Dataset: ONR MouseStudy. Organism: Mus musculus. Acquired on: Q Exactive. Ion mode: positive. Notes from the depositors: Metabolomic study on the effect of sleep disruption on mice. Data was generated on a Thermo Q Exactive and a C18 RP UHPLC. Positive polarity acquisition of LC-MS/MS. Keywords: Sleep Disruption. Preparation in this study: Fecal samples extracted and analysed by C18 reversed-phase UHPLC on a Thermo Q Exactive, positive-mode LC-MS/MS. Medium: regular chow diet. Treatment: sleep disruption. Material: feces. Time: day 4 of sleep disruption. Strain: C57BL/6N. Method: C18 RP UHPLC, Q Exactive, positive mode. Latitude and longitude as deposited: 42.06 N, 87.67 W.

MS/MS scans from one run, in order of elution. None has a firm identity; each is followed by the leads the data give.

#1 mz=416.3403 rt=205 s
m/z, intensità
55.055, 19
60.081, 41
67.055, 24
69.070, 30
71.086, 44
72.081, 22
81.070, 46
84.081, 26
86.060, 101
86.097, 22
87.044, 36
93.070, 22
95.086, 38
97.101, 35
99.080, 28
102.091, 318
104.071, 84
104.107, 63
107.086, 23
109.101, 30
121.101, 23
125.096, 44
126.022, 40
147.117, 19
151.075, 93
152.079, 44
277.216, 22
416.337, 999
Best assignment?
Fragments with one fitting formula: 147.117 C11H15+, 121.101 C9H13+, 109.101 C8H13+, 107.086 C8H11+, 104.107 C5H14NO+, 104.071 C4H10NO2+, 97.101 C7H13+, 95.086 C7H11+, 93.070 C7H9+, 87.044 C4H7O2+, 86.097 C5H12N+, 86.060 C4H8NO+, 84.081 C5H10N+, 81.070 C6H9+, 72.081 C4H10N+, 71.086 C5H11+, 69.070 C5H9+, 67.055 C5H7+, 60.081 C3H10N+, 55.055 C4H7+. Commonly read as 104.107 (choline), though other structures fit.

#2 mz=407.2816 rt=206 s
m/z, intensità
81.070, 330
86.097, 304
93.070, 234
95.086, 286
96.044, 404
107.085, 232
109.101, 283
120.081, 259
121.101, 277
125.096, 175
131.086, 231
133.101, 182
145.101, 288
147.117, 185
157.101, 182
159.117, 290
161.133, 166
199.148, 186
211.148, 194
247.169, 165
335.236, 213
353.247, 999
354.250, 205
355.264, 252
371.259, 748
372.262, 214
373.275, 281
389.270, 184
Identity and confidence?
Candidate ion formulas, none certain: C23H40N2O2P+ 0.09. Neutral losses: H2O to 389.270, 2 H2O to 371.259. Fragments with one fitting formula: 161.133 C12H17+, 159.117 C12H15+, 157.101 C12H13+, 147.117 C11H15+, 145.101 C11H13+, 133.101 C10H13+, 131.086 C10H11+, 121.101 C9H13+, 120.081 C8H10N+, 109.101 C8H13+, 107.085 C8H11+, 95.086 C7H11+, 93.070 C7H9+, 86.097 C5H12N+, 81.070 C6H9+. Commonly read as 120.081 (phenylalanine immonium), 86.097 (leucine or isoleucine immonium), though other structures fit.

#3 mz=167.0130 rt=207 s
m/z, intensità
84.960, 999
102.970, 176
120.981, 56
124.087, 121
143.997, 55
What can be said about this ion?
Reads as inorganic or metal-containing ion. Estimated probability 0.80.

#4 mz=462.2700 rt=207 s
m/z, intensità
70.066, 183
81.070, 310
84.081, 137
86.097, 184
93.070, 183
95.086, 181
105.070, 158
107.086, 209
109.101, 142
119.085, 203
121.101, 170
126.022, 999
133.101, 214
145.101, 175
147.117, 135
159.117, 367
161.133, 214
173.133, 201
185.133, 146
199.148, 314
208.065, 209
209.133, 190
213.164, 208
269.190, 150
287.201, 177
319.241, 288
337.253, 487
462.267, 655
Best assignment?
Best ion formula, uncertain: C26H40NO4S+. Estimated probability 0.64.
Assigned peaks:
  m/z 462.267 C26H40NO4S+ (precursor)
  m/z 337.253 C24H33O+ (loss of C2H7NO3S)
  m/z 319.241 C24H31+ (loss of C2H9NO4S)
  m/z 287.201 C19H27O2+ (loss of C7H13NO2S)
  m/z 269.190 C19H25O+ (loss of C7H15NO3S)
  m/z 213.164 C16H21+
  m/z 209.133 C16H17+
  m/z 208.065 C7H14NO4S+
  m/z 199.148 C15H19+
  m/z 185.133 C14H17+
  m/z 173.133 C13H17+
  m/z 161.133 C12H17+
  m/z 159.117 C12H15+
  m/z 147.117 C11H15+
  m/z 145.101 C11H13+
  m/z 133.101 C10H13+
  m/z 126.022 C2H8NO3S+
  m/z 121.101 C9H13+
  m/z 119.085 C9H11+
  m/z 109.101 C8H13+
  m/z 107.086 C8H11+
  m/z 105.070 C8H9+
  m/z 95.086 C7H11+
  m/z 93.070 C7H9+
  m/z 86.097 C5H12N+
  m/z 84.081 C5H10N+
  m/z 81.070 C6H9+
  m/z 70.066 C4H8N+

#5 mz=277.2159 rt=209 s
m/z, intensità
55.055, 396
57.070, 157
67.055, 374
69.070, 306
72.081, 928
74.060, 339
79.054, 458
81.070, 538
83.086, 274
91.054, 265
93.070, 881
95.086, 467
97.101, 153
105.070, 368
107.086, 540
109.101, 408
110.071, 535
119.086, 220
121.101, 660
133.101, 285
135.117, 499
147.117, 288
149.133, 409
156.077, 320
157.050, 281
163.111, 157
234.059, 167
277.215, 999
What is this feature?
Fragments with one fitting formula: 149.133 C11H17+, 147.117 C11H15+, 135.117 C10H15+, 133.101 C10H13+, 121.101 C9H13+, 119.086 C9H11+, 109.101 C8H13+, 107.086 C8H11+, 105.070 C8H9+, 97.101 C7H13+, 95.086 C7H11+, 93.070 C7H9+, 91.054 C7H7+, 83.086 C6H11+, 81.070 C6H9+, 79.054 C6H7+, 74.060 C3H8NO+, 72.081 C4H10N+, 69.070 C5H9+, 67.055 C5H7+, 57.070 C4H9+, 55.055 C4H7+. Commonly read as 91.054 (benzyl or tropylium), though other structures fit.

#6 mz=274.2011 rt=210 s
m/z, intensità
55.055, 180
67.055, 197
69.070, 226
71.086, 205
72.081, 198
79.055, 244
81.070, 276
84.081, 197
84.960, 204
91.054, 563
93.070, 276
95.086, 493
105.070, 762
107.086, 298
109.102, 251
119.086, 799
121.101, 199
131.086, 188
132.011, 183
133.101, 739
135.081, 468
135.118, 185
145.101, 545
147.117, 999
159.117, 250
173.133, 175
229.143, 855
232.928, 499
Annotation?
Best ion formula, uncertain: C14H28NO4+. Estimated probability 0.78.
Assigned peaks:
  m/z 229.143 C12H21O4+ (loss of C2H7N)
  m/z 173.133 C13H17+ (loss of CH11NO4)
  m/z 159.117 C12H15+ (loss of C2H13NO4)
  m/z 147.117 C11H15+ (loss of C3H13NO4)
  m/z 145.101 C11H13+ (loss of C3H15NO4)
  m/z 135.118 C10H15+ (loss of C4H13NO4)
  m/z 135.081 C9H11O+ (loss of C5H17NO3)
  m/z 133.101 C10H13+ (loss of C4H15NO4)
  m/z 131.086 C10H11+ (loss of C4H17NO4)
  m/z 121.101 C9H13+ (loss of C5H15NO4)
  m/z 119.086 C9H11+ (loss of C5H17NO4)
  m/z 109.102 C8H13+ (loss of C6H15NO4)
  m/z 107.086 C8H11+ (loss of C6H17NO4)
  m/z 105.070 C8H9+ (loss of C6H19NO4)
  m/z 95.086 C7H11+ (loss of C7H17NO4)
  m/z 93.070 C7H9+ (loss of C7H19NO4)
  m/z 91.054 C7H7+ (loss of C7H21NO4)
  m/z 84.081 C5H10N+ (loss of C9H18O4)
  m/z 81.070 C6H9+ (loss of C8H19NO4)
  m/z 79.055 C6H7+ (loss of C8H21NO4)
  m/z 72.081 C4H10N+
  m/z 71.086 C5H11+
  m/z 69.070 C5H9+
  m/z 67.055 C5H7+
  m/z 55.055 C4H7+

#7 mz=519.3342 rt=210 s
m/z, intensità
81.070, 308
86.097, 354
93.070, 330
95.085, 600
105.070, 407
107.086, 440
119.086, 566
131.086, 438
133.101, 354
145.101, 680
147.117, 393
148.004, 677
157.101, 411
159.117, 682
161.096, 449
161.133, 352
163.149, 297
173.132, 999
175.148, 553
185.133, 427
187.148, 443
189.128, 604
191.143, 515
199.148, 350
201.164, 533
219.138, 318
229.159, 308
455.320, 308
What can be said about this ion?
Neutral losses: CH2O2 + H2O to 455.320. Fragments with one fitting formula: 173.132 C13H17+, 163.149 C12H19+, 161.133 C12H17+, 159.117 C12H15+, 157.101 C12H13+, 147.117 C11H15+, 145.101 C11H13+, 133.101 C10H13+, 131.086 C10H11+, 119.086 C9H11+, 107.086 C8H11+, 105.070 C8H9+, 95.085 C7H11+, 93.070 C7H9+, 86.097 C5H12N+, 81.070 C6H9+. Commonly read as 86.097 (leucine or isoleucine immonium), though other structures fit.

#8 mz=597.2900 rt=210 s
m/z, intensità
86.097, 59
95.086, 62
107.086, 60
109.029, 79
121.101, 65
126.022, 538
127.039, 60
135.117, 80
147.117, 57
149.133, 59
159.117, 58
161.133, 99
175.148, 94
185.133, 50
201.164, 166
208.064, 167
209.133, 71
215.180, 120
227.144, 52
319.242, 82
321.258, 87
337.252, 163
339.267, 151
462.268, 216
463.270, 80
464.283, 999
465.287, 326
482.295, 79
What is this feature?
[M+NH4]+ of C26H45NO9S2; a weak lead is Taurochenodeoxycholic acid 3-sulfate, CC(CCC(=O)NCCS(=O)(=O)O)C1CCC2C3C(O)CC4CC(OS(=O)(=O)O)CCC4(C)C3CCC12C or something close to it. Estimated probability 0.58.
Assigned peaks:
  m/z 482.295 C23H48NO5S2+ (loss of C3HNO4)
  m/z 339.267 C24H35O+
  m/z 227.144 C16H19O+
  m/z 215.180 C16H23+
  m/z 208.064 C7H14NO4S+
  m/z 201.164 C15H21+
  m/z 185.133 C14H17+
  m/z 175.148 C13H19+
  m/z 161.133 C12H17+
  m/z 159.117 C12H15+
  m/z 149.133 C11H17+
  m/z 147.117 C11H15+
  m/z 135.117 C10H15+
  m/z 127.039 C6H7O3+
  m/z 126.022 C2H8NO3S+
  m/z 121.101 C9H13+
  m/z 109.029 C6H5O2+
  m/z 107.086 C8H11+
  m/z 95.086 C7H11+
  m/z 86.097 C5H12N+
Possible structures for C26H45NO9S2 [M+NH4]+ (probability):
  0.18 Taurochenodeoxycholic acid 3-sulfate, CC(CCC(=O)NCCS(=O)(=O)O)C1CCC2C3C(O)CC4CC(OS(=O)(=O)O)CCC4(C)C3CCC12C
  0.04 Taurochenodeoxycholic acid 7-sulfate, CC(CCC(=O)NCCS(=O)(=O)O)C1CCC2C3C(OS(=O)(=O)O)CC4CC(O)CCC4(C)C3CCC12C
  0.78 none of these

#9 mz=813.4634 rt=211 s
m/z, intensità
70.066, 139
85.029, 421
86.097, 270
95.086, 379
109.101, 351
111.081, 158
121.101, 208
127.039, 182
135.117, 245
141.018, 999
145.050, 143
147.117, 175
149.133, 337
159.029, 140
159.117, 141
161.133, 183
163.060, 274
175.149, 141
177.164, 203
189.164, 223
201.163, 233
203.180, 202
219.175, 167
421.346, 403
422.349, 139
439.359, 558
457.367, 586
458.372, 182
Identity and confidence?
Fragments with one fitting formula: 161.133 C12H17+, 159.117 C12H15+, 149.133 C11H17+, 147.117 C11H15+, 135.117 C10H15+, 121.101 C9H13+, 109.101 C8H13+, 95.086 C7H11+, 86.097 C5H12N+, 85.029 C4H5O2+, 70.066 C4H8N+. Commonly read as 86.097 (leucine or isoleucine immonium), though other structures fit.

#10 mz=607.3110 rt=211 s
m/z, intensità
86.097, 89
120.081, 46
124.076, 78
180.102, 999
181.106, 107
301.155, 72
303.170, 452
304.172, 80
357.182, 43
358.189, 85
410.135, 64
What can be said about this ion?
C33H43N4O7+; most likely C33H42N4O7 as [M+H]+. No structure assigned. Class: Tetrapyrroles and derivatives. Estimated probability 0.87.
Assigned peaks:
  m/z 410.135 C21H20N3O6+ (loss of C12H23NO)
  m/z 357.182 C20H25N2O4+
  m/z 303.170 C17H23N2O3+
  m/z 301.155 C17H21N2O3+
  m/z 180.102 C10H14NO2+
  m/z 124.076 C7H10NO+
  m/z 120.081 C8H10N+
  m/z 86.097 C5H12N+

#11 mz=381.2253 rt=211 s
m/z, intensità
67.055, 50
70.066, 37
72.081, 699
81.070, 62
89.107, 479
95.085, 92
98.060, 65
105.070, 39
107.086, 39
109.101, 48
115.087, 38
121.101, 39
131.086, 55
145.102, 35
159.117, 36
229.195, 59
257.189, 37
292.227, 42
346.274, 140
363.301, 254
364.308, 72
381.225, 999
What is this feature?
Composition C19H34NaO6+; not identified further. Another ion of the same compound would help confirm this. Some main peaks are unassigned, so the spectrum may be mixed.

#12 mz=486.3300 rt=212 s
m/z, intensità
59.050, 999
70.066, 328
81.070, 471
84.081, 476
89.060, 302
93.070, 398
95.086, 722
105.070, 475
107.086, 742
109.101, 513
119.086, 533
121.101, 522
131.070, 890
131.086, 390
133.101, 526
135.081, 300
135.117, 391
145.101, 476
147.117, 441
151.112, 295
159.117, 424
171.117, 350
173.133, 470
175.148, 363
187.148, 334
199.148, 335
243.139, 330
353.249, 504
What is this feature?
Best ion formula, uncertain: C22H48NO10+. This spectrum alone may not be enough to confirm it. Estimated probability 0.55.
Assigned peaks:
  m/z 243.139 C16H19O2+
  m/z 199.148 C15H19+
  m/z 187.148 C14H19+
  m/z 175.148 C13H19+
  m/z 173.133 C13H17+
  m/z 171.117 C13H15+
  m/z 159.117 C12H15+
  m/z 151.112 C10H15O+
  m/z 147.117 C11H15+
  m/z 145.101 C11H13+
  m/z 135.117 C10H15+
  m/z 135.081 C9H11O+
  m/z 133.101 C10H13+
  m/z 131.086 C10H11+
  m/z 131.070 C6H11O3+
  m/z 121.101 C9H13+
  m/z 119.086 C9H11+
  m/z 109.101 C8H13+
  m/z 107.086 C8H11+
  m/z 105.070 C8H9+
  m/z 95.086 C7H11+
  m/z 93.070 C7H9+
  m/z 89.060 C4H9O2+
  m/z 81.070 C6H9+
  m/z 59.050 C3H7O+

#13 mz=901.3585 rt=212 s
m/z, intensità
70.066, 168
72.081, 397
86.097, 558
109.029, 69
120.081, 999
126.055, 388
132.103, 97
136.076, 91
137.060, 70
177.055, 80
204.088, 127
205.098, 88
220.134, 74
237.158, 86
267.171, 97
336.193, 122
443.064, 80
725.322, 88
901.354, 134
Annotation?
Fragments with one fitting formula: 120.081 C8H10N+, 86.097 C5H12N+, 72.081 C4H10N+, 70.066 C4H8N+. Commonly read as 120.081 (phenylalanine immonium), 86.097 (leucine or isoleucine immonium), 70.066 (proline immonium), though other structures fit.

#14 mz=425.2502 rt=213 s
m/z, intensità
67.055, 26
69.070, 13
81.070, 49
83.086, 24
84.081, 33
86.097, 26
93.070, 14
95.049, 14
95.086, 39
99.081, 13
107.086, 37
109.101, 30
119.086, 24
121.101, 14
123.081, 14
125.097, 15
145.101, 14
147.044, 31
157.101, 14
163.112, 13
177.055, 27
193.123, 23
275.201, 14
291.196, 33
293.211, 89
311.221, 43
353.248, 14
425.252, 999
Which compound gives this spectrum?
Fragments with one fitting formula: 157.101 C12H13+, 145.101 C11H13+, 121.101 C9H13+, 119.086 C9H11+, 109.101 C8H13+, 107.086 C8H11+, 95.086 C7H11+, 93.070 C7H9+, 86.097 C5H12N+, 84.081 C5H10N+, 83.086 C6H11+, 81.070 C6H9+, 69.070 C5H9+, 67.055 C5H7+. Commonly read as 86.097 (leucine or isoleucine immonium), 84.081 (lysine or pipecolate immonium), though other structures fit.

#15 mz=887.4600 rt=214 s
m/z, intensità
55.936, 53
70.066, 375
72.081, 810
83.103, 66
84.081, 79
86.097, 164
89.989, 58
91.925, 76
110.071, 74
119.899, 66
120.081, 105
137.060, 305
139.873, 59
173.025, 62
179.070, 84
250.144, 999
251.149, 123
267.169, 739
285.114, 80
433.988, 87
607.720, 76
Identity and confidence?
Fragments with one fitting formula: 120.081 C8H10N+, 86.097 C5H12N+, 84.081 C5H10N+, 72.081 C4H10N+, 70.066 C4H8N+. Commonly read as 86.097 (leucine or isoleucine immonium), 70.066 (proline immonium), though other structures fit.

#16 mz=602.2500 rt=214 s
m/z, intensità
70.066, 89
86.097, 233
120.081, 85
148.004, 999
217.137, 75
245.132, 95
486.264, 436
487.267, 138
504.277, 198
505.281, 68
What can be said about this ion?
Fragments with one fitting formula: 120.081 C8H10N+, 86.097 C5H12N+, 70.066 C4H8N+. Commonly read as 86.097 (leucine or isoleucine immonium), though other structures fit.

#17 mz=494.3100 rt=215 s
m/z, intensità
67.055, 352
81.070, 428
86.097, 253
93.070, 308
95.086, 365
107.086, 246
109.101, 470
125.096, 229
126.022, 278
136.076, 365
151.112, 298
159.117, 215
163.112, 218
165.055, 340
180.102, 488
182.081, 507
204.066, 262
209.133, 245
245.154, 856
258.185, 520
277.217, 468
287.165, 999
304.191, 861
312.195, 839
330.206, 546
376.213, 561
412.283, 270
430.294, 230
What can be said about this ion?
C27H44NO7+; most likely C27H43NO7 as [M+H]+. No structure assigned. A better scan would help confirm this. Estimated probability 0.81.
Assigned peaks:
  m/z 430.294 C26H40NO4+ (loss of CH2O2 + H2O)
  m/z 412.283 C26H38NO3+ (loss of CH6O4)
  m/z 376.213 C21H30NO5+ (loss of C6H14O2)
  m/z 330.206 C20H28NO3+ (loss of C7H16O4)
  m/z 312.195 C17H28O5+•
  m/z 304.191 C18H26NO3+ (loss of C9H18O4)
  m/z 287.165 C18H23O3+
  m/z 277.217 C18H29O2+
  m/z 258.185 C17H24NO+
  m/z 245.154 C16H21O2+
  m/z 209.133 C16H17+
  m/z 204.066 C11H10NO3+
  m/z 182.081 C9H12NO3+
  m/z 180.102 C10H14NO2+
  m/z 165.055 C9H9O3+
  m/z 163.112 C11H15O+
  m/z 159.117 C12H15+
  m/z 151.112 C10H15O+
  m/z 136.076 C8H10NO+
  m/z 125.096 C8H13O+
  m/z 109.101 C8H13+
  m/z 107.086 C8H11+
  m/z 95.086 C7H11+
  m/z 93.070 C7H9+
  m/z 86.097 C5H12N+
  m/z 81.070 C6H9+
  m/z 67.055 C5H7+

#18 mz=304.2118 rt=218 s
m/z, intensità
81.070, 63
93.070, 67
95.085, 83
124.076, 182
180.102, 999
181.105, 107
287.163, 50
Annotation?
Fragments with one fitting formula: 95.085 C7H11+, 93.070 C7H9+, 81.070 C6H9+.

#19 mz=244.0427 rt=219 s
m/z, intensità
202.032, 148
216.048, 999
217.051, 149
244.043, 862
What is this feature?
C13H10NO2S+; most likely C13H9NO2S as [M+H]+. No structure assigned. Estimated probability 0.72.
Assigned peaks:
  m/z 244.043 C13H10NO2S+ (precursor)
  m/z 216.048 C12H10NOS+ (loss of CO)
  m/z 202.032 C11H8NOS+ (loss of C2H2O)
